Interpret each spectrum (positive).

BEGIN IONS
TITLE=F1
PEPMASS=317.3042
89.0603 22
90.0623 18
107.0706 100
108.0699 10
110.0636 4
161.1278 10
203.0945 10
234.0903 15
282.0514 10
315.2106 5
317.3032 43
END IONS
Tentative composition C19H41O3+. This scan alone may not settle the call. Confidence 0.82. Eluted at 7.6 min.
Fragment ions: 107.0706: C4H11O3+; 317.3032: precursor

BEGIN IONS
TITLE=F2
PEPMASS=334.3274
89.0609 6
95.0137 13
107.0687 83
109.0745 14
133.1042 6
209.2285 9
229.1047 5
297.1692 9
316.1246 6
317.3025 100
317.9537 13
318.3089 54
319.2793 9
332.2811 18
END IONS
Precursor loses NH3 to 317.3025. Fragments with one fitting formula: 95.0137 C5H3O2+. Eluted at 7.6 min.

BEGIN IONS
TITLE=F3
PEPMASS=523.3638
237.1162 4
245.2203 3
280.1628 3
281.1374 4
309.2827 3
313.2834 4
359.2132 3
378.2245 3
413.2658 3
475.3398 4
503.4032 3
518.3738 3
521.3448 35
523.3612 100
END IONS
Tentative composition C28H52NaO7+. This scan alone may not settle the call. Eluted at 7.7 min.

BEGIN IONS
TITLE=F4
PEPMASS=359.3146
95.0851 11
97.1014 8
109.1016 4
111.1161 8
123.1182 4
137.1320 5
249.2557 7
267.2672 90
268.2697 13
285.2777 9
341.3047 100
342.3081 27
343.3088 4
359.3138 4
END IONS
Probably MG 18:0, C21H42O4, as [M+H]+. Confidence 0.76. Eluted at 7.7 min.
Fragment ions: 95.0851: C7H11+; 97.1014: C7H13+; 111.1161: C8H15+; 137.1320: C10H17+; 249.2557: C18H33+; 267.2672: C18H35O+ loss of C3H8O3; 285.2777: C18H37O2+ loss of C3H6O2; 341.3047: C21H41O3+ loss of H2O; 359.3138: precursor

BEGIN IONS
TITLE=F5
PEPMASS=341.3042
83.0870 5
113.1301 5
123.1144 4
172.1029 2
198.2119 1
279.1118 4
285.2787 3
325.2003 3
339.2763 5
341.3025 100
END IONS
Tentative composition C21H41O3+. Eluted at 7.7 min.

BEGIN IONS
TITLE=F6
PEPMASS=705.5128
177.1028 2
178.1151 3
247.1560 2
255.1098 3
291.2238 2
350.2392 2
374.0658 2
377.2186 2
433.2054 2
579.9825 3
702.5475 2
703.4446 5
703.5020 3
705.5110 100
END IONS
Tentative composition C36H74NaO11+. This ion alone may not settle the call. Eluted at 7.7 min.

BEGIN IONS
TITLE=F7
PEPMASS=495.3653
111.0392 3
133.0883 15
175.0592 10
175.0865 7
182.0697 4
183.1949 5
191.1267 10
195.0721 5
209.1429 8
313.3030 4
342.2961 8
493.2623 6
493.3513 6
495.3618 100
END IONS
Tentative composition C27H52NaO6+. This ion alone may not settle the call. Eluted at 7.7 min.

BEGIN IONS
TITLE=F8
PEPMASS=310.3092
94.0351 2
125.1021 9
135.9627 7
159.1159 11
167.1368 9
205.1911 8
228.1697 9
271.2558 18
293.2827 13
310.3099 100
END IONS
Tentative composition C20H40NO+. This scan alone may not settle the call. Eluted at 7.8 min.

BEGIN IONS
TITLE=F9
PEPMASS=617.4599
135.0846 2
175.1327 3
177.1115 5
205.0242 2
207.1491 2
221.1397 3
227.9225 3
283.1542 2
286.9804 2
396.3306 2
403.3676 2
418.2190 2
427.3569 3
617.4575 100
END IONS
Tentative composition C32H66NaO9+. This ion alone may not settle the call. Eluted at 7.8 min.

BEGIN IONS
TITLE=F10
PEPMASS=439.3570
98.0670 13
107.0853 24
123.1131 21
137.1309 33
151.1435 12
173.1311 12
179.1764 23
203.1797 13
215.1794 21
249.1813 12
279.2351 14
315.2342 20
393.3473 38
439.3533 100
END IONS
Composition C30H47O2+; not identified further. Eluted at 7.8 min.

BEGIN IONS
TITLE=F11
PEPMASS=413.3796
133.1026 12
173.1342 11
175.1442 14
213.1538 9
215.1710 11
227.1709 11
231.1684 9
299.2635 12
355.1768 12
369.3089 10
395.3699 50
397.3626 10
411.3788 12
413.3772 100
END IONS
Tentative composition C29H49O+. Eluted at 7.8 min.

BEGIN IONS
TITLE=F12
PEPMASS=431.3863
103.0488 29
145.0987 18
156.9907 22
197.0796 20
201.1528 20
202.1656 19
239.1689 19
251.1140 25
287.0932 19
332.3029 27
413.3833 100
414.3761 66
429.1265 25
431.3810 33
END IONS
Composition C29H51O2+; not identified further. This scan alone may not settle the call. Some main peaks are unassigned, so the spectrum may be mixed. Eluted at 7.8 min.

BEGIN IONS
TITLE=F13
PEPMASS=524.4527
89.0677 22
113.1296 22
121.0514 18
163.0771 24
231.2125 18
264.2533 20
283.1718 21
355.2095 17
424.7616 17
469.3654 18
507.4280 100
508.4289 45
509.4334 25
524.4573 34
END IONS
Composition C28H62NO7+; not identified further. This scan alone may not settle the call. Eluted at 7.8 min.

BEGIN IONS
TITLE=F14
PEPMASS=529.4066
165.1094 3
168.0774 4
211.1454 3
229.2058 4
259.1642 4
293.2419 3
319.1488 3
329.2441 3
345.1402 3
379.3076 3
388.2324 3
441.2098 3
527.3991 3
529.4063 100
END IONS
Composition C28H58NaO7+; not identified further. This ion alone may not settle the call. Eluted at 7.8 min.

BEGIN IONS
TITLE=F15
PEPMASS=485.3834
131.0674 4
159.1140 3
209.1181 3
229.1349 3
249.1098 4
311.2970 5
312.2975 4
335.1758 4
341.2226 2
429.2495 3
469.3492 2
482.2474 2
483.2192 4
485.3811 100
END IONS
Tentative composition C28H53O6+. Eluted at 7.9 min.

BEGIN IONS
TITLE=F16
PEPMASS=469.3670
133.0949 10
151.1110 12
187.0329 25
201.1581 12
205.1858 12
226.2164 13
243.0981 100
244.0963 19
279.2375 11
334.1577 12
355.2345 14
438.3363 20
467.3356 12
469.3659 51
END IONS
Composition C31H49O3+; not identified further. This scan alone may not settle the call. Some main peaks are unassigned, so the spectrum may be mixed. Eluted at 7.9 min.

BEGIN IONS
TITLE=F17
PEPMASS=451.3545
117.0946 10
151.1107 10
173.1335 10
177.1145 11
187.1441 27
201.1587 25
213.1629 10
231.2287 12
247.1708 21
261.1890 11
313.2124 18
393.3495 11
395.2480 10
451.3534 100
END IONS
Composition C31H47O2+; not identified further. This scan alone may not settle the call. Eluted at 7.9 min.

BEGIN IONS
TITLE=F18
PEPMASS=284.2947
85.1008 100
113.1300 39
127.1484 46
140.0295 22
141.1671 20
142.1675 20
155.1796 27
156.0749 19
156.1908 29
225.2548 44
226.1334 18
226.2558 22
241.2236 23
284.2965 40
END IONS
Composition C18H38NO+; not identified further. Some main peaks are unassigned, so the spectrum may be mixed. Eluted at 7.9 min.

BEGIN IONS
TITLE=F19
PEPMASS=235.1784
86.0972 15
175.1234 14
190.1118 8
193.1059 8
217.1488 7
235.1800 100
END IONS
Tentative composition C14H23N2O+. This scan alone may not settle the call. Confidence 0.73. Eluted at 7.9 min.
Fragment ions: 86.0972: C5H12N+; 175.1234: C11H15N2+ loss of C3H8O; 235.1800: precursor

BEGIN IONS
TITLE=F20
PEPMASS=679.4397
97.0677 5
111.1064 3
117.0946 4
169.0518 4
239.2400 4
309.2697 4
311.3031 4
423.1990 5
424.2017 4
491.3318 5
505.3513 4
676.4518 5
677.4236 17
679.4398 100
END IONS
Composition C36H64NaO10+; not identified further. This scan alone may not settle the call. Eluted at 7.9 min.

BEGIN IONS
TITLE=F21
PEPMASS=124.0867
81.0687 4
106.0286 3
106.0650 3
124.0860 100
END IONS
Ion C6H10N3+, likely [M+H]+ of C6H9N3; structure open. Eluted at 8.0 min.

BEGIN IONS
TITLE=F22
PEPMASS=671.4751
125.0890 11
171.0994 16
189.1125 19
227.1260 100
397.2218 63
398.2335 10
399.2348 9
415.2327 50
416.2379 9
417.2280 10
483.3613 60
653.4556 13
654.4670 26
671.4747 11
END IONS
Tentative composition C37H67O10+. Eluted at 8.1 min.
Fragment ions: 189.1125: C9H17O4+; 227.1260: C12H19O4+; 397.2218: C21H33O7+; 399.2348: C21H35O7+; 415.2327: C21H35O8+; 654.4670: C37H66O9+•; 671.4747: precursor

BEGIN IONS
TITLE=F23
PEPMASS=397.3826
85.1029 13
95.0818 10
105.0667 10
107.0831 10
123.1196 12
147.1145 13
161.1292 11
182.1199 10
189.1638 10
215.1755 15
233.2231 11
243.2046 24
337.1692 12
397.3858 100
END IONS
Tentative composition C29H49+. This scan alone may not settle the call. Eluted at 8.2 min.

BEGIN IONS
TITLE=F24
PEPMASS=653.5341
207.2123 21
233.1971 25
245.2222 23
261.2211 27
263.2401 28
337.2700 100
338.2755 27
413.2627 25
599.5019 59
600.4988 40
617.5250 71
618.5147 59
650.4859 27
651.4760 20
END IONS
Composition C39H73O7+; not identified further. This scan alone may not settle the call. Some main peaks are unassigned, so the spectrum may be mixed. Eluted at 8.2 min.

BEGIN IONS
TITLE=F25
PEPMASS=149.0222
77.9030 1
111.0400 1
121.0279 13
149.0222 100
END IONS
Tentative composition C8H5O3+. This scan alone may not settle the call. Confidence 0.74. Eluted at 8.2 min.
Fragment ions: 121.0279: C7H5O2+ loss of CO; 149.0222: precursor

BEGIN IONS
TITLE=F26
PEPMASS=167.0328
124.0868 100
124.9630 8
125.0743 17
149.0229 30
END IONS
Tentative composition C8H7O4+. Eluted at 8.2 min.

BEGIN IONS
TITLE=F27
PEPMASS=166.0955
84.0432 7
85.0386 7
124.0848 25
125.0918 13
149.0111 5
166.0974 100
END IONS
Precursor loses C2H2O to 124.0848. Fragments with one fitting formula: 85.0386 C3H5N2O+. Eluted at 8.3 min.

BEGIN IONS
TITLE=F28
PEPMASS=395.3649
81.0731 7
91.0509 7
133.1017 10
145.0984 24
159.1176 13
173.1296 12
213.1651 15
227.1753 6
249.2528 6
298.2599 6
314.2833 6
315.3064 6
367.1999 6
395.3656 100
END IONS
Composition C29H47+; not identified further. This scan alone may not settle the call. Eluted at 8.3 min.

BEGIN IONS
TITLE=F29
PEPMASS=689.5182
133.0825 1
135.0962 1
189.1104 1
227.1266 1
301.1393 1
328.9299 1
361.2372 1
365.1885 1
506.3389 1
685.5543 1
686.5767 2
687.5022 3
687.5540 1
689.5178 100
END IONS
Tentative composition C36H74NaO10+. This ion alone may not settle the call. Eluted at 8.3 min.

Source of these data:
Source: Homo sapiens
Acquired on: maXis
Preparation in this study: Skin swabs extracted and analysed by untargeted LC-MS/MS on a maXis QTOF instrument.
Clinical group: psoriasis
Material: skin swab
Project: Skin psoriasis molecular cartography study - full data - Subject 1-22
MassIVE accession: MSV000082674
